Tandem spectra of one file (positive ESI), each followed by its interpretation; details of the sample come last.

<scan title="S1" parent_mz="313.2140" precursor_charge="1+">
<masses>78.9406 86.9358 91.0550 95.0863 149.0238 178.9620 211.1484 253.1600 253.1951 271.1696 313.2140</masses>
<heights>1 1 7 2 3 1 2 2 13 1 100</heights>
<label>"" "" "C7H7+" "C7H11+" "" "" "C16H19+ loss of C3H11NaO2" "" "C19H25+ loss of H5NaO2" "" "precursor"</label>
</scan>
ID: Likely formula C19H30O2 ([M+Na]+, ion C19H30NaO2+). Likely class: Steroids and steroid derivatives. This ion alone may not settle the call. Retention time: 634 s.

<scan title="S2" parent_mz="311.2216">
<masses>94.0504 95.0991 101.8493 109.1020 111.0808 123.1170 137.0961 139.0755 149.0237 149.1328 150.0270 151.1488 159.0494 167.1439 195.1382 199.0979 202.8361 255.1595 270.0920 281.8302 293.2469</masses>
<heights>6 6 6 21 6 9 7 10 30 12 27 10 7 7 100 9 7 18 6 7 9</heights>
<label>"" "" "" "C8H13+" "C7H11O+" "C9H15+ loss of C9H16O4" "C9H13O+ loss of C9H18O3" "C8H11O2+ loss of C10H20O2" "" "C11H17+ loss of C7H14O4" "" "C11H19+ loss of C7H12O4" "" "C11H19O+ loss of C7H12O3" "C12H19O2+ loss of C6H12O2" "" "" "C14H23O4+ loss of C4H8" "" "" ""</label>
</scan>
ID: Likely formula C18H30O4 ([M+H]+, ion C18H31O4+). Retention time: 634 s.

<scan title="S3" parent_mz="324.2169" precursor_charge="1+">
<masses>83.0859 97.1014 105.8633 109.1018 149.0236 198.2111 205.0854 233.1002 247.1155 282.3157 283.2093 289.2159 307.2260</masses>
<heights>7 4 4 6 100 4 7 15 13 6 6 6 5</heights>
<label>"C6H11+" "C7H13+" "" "C8H13+" "C8H5O3+ loss of C10H25NO" "" "" "" "" "" "" "" ""</label>
</scan>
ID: Likely formula C18H26O4 ([M+NH4]+, ion C18H30NO4+). Likely class: Benzene and substituted derivatives. A better scan would help confirm this. Retention time: 635 s.

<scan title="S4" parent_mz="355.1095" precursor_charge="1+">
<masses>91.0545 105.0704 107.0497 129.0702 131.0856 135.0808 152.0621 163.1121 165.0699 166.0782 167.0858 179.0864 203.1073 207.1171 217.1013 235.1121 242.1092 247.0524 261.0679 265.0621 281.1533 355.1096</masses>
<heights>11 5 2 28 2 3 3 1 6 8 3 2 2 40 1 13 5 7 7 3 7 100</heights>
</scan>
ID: Formula candidates: C20H20O4P+ (95% of fragment height); C21H20ClO3+ (95% of fragment height). The first would be C20H19O4P as [M+H]+. Assuming C20H20O4P+: assigned ions: 265.0621 C13H14O4P+, 261.0679 C14H14O3P+, 247.0524 C13H12O3P+, 235.1121 C17H15O+, 207.1171 C16H15+, 179.0864 C14H11+, 167.0858 C13H11+, 165.0699 C13H9+, 135.0808 C9H11O+, 131.0856 C10H11+, 129.0702 C10H9+, 107.0497 C7H7O+, 105.0704 C8H9+, 91.0545 C7H7+. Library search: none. Retention time: 637 s.

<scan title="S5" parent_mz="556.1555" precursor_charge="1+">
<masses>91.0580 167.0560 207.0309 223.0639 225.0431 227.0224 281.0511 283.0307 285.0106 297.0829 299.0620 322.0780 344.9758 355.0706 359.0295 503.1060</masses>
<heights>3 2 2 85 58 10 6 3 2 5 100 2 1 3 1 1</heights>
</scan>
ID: Likely siloxane background ion. Retention time: 639 s.

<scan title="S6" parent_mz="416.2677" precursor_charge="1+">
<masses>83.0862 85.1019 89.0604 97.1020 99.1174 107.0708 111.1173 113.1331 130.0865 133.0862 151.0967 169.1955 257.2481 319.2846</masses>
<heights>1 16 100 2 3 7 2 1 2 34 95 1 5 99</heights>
<label>"" "C6H13+" "C4H9O2+" "" "" "C4H11O3+" "" "" "" "C6H13O3+" "C6H15O4+" "" "C16H33O2+ loss of C2H9NO5S" "C18H39O4+ loss of H3NO3S"</label>
</scan>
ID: [M+NH4]+ of C18H38O7S; probably 2-[2-(2-dodecoxyethoxy)ethoxy]ethyl hydrogen sulfate, CCCCCCCCCCCCOCCOCCOCCOS(=O)(=O)O or a near isomer. Likely class: Organic sulfuric acids and derivatives. Retention time: 639 s.
Structure candidates for C18H38O7S [M+NH4]+, most likely first: 2-[2-(2-dodecoxyethoxy)ethoxy]ethyl hydrogen sulfate, CCCCCCCCCCCCOCCOCCOCCOS(=O)(=O)O: 70%; not listed: 30%

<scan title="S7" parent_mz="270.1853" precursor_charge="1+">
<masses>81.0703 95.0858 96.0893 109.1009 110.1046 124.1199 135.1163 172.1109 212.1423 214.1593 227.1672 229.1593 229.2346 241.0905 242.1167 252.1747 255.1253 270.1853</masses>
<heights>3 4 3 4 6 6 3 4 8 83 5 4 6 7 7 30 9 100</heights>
<label>"" "C7H11+ loss of C11H13NO" "" "C8H13+ loss of C10H11NO" "" "" "C10H15+ loss of C8H9NO" "" "" "C15H20N+ loss of C3H4O" "" "C16H21O+ loss of C2H3N" "" "" "" "C18H22N+ loss of H2O" "" "precursor"</label>
</scan>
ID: Best ion formula, uncertain: C18H24NO+. This spectrum alone may not be enough to confirm it. Retention time: 640 s.

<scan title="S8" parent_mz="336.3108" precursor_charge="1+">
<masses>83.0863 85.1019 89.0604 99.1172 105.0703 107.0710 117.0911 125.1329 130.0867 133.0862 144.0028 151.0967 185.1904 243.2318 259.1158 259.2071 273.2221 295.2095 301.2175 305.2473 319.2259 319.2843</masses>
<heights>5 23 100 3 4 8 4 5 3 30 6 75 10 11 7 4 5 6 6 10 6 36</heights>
<label>"C6H11+" "C6H13+" "" "" "" "C4H11O3+" "" "C9H17+" "" "" "" "C6H15O4+ loss of C12H27N" "" "C15H31O2+ loss of C3H11NO2" "" "" "" "" "" "" "" "C18H39O4+ loss of NH3"</label>
</scan>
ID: [M+NH4]+ of C18H38O4; probably Triethylene Glycol Monododecyl Ether, CCCCCCCCCCCCOCCOCCOCCO or a near isomer. Likely class: Organooxygen compounds. Retention time: 641 s.
Structure candidates for C18H38O4 [M+NH4]+, most likely first: Triethylene Glycol Monododecyl Ether, CCCCCCCCCCCCOCCOCCOCCO: 70%; 2-[2-[2-(10-methylundecoxy)ethoxy]ethoxy]ethanol, CC(C)CCCCCCCCCOCCOCCOCCO: 6%; 2-[2-[2-(3-methylundecoxy)ethoxy]ethoxy]ethanol, CCCCCCCCC(C)CCOCCOCCOCCO: 5%; 2-[2-[2-(9-methylundecoxy)ethoxy]ethoxy]ethanol, CCC(C)CCCCCCCCOCCOCCOCCO: 4%; 2-[2-[2-(5-methylundecoxy)ethoxy]ethoxy]ethanol, CCCCCCC(C)CCCCOCCOCCOCCO: 3%; not listed: 12%

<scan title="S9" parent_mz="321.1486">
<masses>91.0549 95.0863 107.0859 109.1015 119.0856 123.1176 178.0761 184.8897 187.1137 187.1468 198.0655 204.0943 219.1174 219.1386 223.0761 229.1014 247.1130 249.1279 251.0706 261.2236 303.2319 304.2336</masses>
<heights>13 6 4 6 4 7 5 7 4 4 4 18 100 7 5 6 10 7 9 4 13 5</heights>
<label>"C7H7+" "C7H11+" "C8H11+" "C8H13+" "C9H11+" "C9H15+ loss of C12H6O3" "" "" "" "" "" "C16H12+•" "C17H15+ loss of C4H6O3" "" "C15H11O2+ loss of C6H10O" "C18H13+ loss of C3H8O3" "C18H15O+ loss of C3H6O2" "C18H17O+ loss of C3H4O2" "C16H11O3+ loss of C5H10" "" "" ""</label>
</scan>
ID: Best ion formula, uncertain: C21H21O3+. Retention time: 641 s.

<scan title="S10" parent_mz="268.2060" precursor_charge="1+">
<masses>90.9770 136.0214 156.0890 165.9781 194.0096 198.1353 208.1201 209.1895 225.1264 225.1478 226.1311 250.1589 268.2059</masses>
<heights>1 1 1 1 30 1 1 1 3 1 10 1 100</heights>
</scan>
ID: Best ion formula, uncertain: C19H26N+. This ion alone may not settle the call. Retention time: 643 s.

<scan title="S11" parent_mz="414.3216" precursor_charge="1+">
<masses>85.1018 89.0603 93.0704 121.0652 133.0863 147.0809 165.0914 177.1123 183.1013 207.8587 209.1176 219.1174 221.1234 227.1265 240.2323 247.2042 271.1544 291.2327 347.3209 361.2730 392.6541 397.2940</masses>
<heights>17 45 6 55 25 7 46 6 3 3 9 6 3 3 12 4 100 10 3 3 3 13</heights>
<label>"C6H13+" "" "C7H9+" "C8H9O+" "" "C10H11O+" "C10H13O2+" "" "" "" "C12H17O3+" "" "" "" "C15H30NO+ loss of C8H14O4" "" "C14H23O5+ loss of C9H21N" "" "" "" "" ""</label>
</scan>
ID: Likely formula C23H40O5 ([M+NH4]+, ion C23H44NO5+). Retention time: 644 s.
Structure candidates for C23H40O5 [M+NH4]+, most likely first: CCCCCCC(C)(C)c1ccc(OCCOCCOCCOCCO)cc1: 30%; not listed: 70%

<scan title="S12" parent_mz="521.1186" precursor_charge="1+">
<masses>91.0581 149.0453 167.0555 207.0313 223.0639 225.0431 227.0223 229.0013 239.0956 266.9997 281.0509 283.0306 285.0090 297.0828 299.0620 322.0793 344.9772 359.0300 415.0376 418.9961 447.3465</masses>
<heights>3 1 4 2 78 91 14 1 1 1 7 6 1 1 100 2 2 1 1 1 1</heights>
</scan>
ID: Likely siloxane background ion. Retention time: 644 s.

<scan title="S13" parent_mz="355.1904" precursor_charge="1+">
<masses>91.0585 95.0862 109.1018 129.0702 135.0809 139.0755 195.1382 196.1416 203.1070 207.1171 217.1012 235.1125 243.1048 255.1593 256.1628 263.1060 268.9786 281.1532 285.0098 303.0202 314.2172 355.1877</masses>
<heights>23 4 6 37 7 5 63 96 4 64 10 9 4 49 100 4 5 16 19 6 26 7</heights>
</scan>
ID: Likely formula C22H26O4 ([M+H]+, ion C22H27O4+). Retention time: 645 s.

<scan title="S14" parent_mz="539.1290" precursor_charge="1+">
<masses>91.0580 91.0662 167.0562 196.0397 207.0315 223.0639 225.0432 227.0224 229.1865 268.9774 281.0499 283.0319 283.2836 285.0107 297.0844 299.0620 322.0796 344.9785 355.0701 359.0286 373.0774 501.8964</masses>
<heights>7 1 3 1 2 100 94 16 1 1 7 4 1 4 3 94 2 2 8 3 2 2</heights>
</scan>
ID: Likely siloxane background ion. Retention time: 645 s.

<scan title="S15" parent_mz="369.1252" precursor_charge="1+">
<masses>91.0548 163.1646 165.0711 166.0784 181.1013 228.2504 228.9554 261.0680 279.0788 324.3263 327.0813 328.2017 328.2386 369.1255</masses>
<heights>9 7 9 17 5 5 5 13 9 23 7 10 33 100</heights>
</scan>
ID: The ion is C21H22O4P+. A better scan would help confirm this. Retention time: 647 s.

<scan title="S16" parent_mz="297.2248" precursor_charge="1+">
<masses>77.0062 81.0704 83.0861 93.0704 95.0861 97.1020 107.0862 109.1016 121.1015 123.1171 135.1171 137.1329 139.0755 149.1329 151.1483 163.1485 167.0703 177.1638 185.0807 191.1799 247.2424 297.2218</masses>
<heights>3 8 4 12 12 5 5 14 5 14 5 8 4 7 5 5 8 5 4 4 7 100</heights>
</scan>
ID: Small ions: 163.1485 C12H19+, 151.1483 C11H19+, 149.1329 C11H17+, 137.1329 C10H17+, 135.1171 C10H15+, 123.1171 C9H15+, 121.1015 C9H13+, 109.1016 C8H13+, 107.0862 C8H11+, 97.1020 C7H13+, 95.0861 C7H11+, 93.0704 C7H9+, 83.0861 C6H11+, 81.0704 C6H9+. Formula candidates: C18H33OS+ (87% of fragment height). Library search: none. Retention time: 651 s.

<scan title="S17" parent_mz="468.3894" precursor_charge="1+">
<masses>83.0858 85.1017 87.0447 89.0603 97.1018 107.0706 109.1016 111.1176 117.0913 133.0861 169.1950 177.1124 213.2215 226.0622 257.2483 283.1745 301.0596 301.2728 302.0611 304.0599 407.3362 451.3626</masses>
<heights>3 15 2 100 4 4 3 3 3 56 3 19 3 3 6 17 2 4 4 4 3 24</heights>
<label>"" "C6H13+" "" "" "C7H13+" "" "" "" "" "" "" "" "" "" "C16H33O2+" "" "" "" "" "" "" "C24H51O7+ loss of NH3"</label>
</scan>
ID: Likely formula C24H50O7 ([M+NH4]+, ion C24H54NO7+). Likely class: Organooxygen compounds. Retention time: 653 s.
Structure candidates for C24H50O7 [M+NH4]+, most likely first: Hexaethylene glycol monododecyl ether, CCCCCCCCCCCCOCCOCCOCCOCCOCCOCCO: 38%; CCCCCCCCCCC(C)OCCOCCOCCOCCOCCOCCO (in silico): 5%; not listed: 57%

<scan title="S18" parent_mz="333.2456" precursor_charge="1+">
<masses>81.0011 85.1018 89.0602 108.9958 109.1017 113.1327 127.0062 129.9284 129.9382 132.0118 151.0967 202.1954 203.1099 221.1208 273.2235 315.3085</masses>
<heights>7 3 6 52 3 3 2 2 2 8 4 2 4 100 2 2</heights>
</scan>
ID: Formula candidates: C18H37O3S+ (69% of fragment height). The first would be C18H36O3S as [M+H]+. Assuming C18H37O3S+: fragment formulas: 221.1208 C10H21O3S+, 108.9958 C2H5O3S+, 81.0011 CH5O2S+. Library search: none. Retention time: 654 s.

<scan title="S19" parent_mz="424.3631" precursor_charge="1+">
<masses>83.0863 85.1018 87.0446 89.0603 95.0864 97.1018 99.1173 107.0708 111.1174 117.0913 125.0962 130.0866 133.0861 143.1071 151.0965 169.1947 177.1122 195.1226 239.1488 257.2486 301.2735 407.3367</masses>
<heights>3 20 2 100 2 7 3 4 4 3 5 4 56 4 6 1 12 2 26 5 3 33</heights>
<label>"" "C6H13+" "" "" "" "C7H13+" "" "" "" "" "C8H13O+" "" "" "C8H15O2+" "C6H15O4+" "" "" "" "C10H23O6+ loss of C12H27N" "" "" "C22H47O6+ loss of NH3"</label>
</scan>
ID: [M+NH4]+ of C22H46O6; probably Laureth-5, CCCCCCCCCCCCOCCOCCOCCOCCOCCO or a near isomer. Likely class: Organooxygen compounds. Retention time: 654 s.
Structure candidates for C22H46O6 [M+NH4]+, most likely first: Laureth-5, CCCCCCCCCCCCOCCOCCOCCOCCOCCO: 82%; not listed: 18%

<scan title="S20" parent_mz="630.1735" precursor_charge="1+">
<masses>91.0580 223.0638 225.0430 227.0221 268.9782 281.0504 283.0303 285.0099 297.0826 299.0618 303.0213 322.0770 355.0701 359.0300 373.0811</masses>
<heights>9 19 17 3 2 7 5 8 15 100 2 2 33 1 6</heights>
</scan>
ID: Likely siloxane background ion. Retention time: 657 s.

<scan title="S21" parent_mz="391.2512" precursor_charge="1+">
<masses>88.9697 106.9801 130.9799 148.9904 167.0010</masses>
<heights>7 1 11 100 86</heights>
<label>"C2HO2S+" "" "C4H3O3S+" "C4H5O4S+" "C4H7O5S+"</label>
</scan>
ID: Likely formula C20H38O5S ([M+H]+, ion C20H39O5S+). Retention time: 658 s.
Structure candidates for C20H38O5S [M+H]+, most likely first: CCCCC(CC)COC(=O)CS(=O)CC(=O)OCC(CC)CCCC (in silico): 13%; bis(2-ethylhexyl) 2-hydroxysulfanylbutanedioate, CCCCC(CC)COC(=O)CC(SO)C(=O)OCC(CC)CCCC: 4%; not listed: 83%

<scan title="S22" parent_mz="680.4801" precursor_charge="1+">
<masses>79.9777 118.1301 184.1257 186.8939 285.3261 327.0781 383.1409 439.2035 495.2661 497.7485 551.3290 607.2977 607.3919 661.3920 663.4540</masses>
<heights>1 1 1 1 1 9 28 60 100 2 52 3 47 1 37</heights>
<label>"" "" "" "" "" "C18H16O4P+" "C22H24O4P+" "C26H32O4P+" "C30H40O4P+ loss of C12H27N" "" "C34H48O4P+ loss of C8H19N" "" "C38H56O4P+ loss of C4H11N" "" "C42H64O4P+ loss of NH3"</label>
</scan>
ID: Likely Tris(2,4-di-tert-butylphenyl)phosphate, CC(C)(C)c1ccc(OP(=O)(Oc2ccc(C(C)(C)C)cc2C(C)(C)C)Oc2ccc(C(C)(C)C)cc2C(C)(C)C)c(C(C)(C)C)c1 (C42H63O4P, [M+NH4]+). Likely class: Organic phosphoric acids and derivatives. Retention time: 659 s.
Structure candidates for C42H63O4P [M+NH4]+, most likely first: Tris(2,4-di-tert-butylphenyl)phosphate, CC(C)(C)c1ccc(OP(=O)(Oc2ccc(C(C)(C)C)cc2C(C)(C)C)Oc2ccc(C(C)(C)C)cc2C(C)(C)C)c(C(C)(C)C)c1: 84%; not listed: 16%

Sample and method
Source given for the study: environmental samples
Acquired on: Q Exactive
Material: seawater dissolved organic matter
Setting: surface seawater, pier
Method: acidic mobile phase
Title: 2D-DOM I
